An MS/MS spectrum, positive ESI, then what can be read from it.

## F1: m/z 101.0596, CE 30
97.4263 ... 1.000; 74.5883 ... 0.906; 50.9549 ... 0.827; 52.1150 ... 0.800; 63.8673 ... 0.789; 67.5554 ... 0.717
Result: Tentative composition C5H9O2+. This ion alone may not settle the call. Some main peaks are unassigned, so the spectrum may be mixed. The spectrum may be mixed. Observed at 0.4 min.

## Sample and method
MS platform: Thermo Scientific Q Exactive Plus
